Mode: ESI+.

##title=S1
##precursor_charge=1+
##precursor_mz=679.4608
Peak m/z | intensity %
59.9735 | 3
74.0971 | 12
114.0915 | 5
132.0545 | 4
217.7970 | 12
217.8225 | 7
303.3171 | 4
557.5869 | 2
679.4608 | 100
The ion is C33H68NaO12+. Another ion of the same compound would help confirm this. Observed at 537 s.

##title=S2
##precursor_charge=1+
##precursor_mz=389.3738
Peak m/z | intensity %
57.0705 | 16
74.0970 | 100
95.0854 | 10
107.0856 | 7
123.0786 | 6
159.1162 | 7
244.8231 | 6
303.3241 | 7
Formula candidates: C22H49N2O3+ 0.70. Under C22H49N2O3+: fragments: 107.0856 C8H11+, 95.0854 C7H11+, 74.0970 C4H12N+, 57.0705 C4H9+. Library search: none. Observed at 541 s.

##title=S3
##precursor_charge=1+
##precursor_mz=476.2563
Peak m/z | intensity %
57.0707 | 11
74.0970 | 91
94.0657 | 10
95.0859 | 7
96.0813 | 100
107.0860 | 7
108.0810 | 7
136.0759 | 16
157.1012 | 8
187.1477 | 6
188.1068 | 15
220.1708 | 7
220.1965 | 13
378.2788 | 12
Low-mass fragments fit 157.1012 C12H13+, 136.0759 C8H10NO+, 108.0810 C7H10N+, 107.0860 C8H11+, 96.0813 C6H10N+, 95.0859 C7H11+, 94.0657 C6H8N+, 74.0970 C4H12N+. Often a marker: 136.0759 (tyrosine immonium); isomers are possible. Formula candidates: C26H39NO5P+ 0.27. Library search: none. Observed at 537 s.

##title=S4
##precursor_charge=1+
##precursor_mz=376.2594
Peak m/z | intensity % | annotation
57.0706 | 28 | C4H9+
74.0969 | 20 | C4H12N+
126.0554 | 2 | C6H8NO2+
209.1274 | 11 | 
210.1118 | 2 | 
218.1281 | 3 | 
263.1253 | 2 | 
275.1750 | 4 | 
292.2025 | 11 | C16H26N3O2+ loss of C5H8O
293.1851 | 9 | 
302.1857 | 18 | 
303.3224 | 2 | 
358.2479 | 3 | 
376.2591 | 100 | C21H34N3O3+ (precursor)
Likely formula C21H33N3O3 ([M+H]+, ion C21H34N3O3+). Likely class: Benzene and substituted derivatives. This scan alone may not settle the call. Estimated probability 0.88. Observed at 538 s.
Chance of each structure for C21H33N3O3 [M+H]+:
CC(C)(C)C(=O)Nc1cc(NC(=O)C(C)(C)C)cc(NC(=O)C(C)(C)C)c1 (42%)
N-[3,5-bis(2-methylbutanoylamino)phenyl]-2-methylbutanamide, CCC(C)C(=O)Nc1cc(NC(=O)C(C)CC)cc(NC(=O)C(C)CC)c1 (8%)
something else (50%)

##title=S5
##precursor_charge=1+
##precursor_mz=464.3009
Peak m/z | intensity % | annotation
57.0706 | 15 | C4H9+
74.0970 | 100 | C4H12N+
95.0860 | 9 | C7H11+
106.0501 | 11 | C3H8NO3+
107.0856 | 12 | C8H11+
109.1016 | 25 | C8H13+
119.0856 | 7 | C9H11+
121.1015 | 15 | C9H13+
135.0805 | 7 | C9H11O+
135.1170 | 16 | C10H15+
151.1123 | 15 | C10H15O+
159.1170 | 10 | C12H15+
171.1172 | 9 | C13H15+
185.1326 | 8 | C14H17+
Likely formula C26H41NO6 ([M+H]+, ion C26H42NO6+). Estimated probability 0.71. Observed at 543 s.
Chance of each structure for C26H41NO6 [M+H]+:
CC(CC(=O)NC(CO)C(=O)O)C1CCC2C3C(O)CC4CC(=O)CCC4(C)C3CCC12C (in silico) (13%)
something else (87%)

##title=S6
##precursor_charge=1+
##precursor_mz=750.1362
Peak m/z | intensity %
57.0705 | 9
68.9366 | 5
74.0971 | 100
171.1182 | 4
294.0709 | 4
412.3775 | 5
Low-mass fragments fit 74.0971 C4H12N+, 57.0705 C4H9+. No formula scored well. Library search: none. Observed at 540 s.

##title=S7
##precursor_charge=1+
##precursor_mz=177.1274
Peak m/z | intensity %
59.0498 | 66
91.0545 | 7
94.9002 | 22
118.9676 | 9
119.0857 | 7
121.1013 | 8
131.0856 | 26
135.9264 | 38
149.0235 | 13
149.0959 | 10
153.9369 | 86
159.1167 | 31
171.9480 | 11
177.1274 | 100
The ion is C12H17O+. Observed at 541 s.

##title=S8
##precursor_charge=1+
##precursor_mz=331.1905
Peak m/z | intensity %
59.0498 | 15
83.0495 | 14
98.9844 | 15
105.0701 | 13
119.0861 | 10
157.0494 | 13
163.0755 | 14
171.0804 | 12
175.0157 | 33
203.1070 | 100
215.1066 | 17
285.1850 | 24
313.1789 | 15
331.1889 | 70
Mass differences fit CH2O2 to 285.1850. Low-mass fragments fit 119.0861 C9H11+, 105.0701 C8H9+, 83.0495 C5H7O+. No formula scored well. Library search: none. Observed at 543 s.

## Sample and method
Source given for the study: environmental samples
Instrument: Q Exactive
Study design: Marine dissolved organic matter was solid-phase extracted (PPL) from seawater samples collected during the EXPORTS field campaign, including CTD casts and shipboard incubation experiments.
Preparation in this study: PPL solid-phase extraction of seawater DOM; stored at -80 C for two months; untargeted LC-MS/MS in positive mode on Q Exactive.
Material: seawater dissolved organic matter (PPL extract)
Setting: shipboard incubation experiment
Method: LC-MS/MS positive mode, Q Exactive
Dataset: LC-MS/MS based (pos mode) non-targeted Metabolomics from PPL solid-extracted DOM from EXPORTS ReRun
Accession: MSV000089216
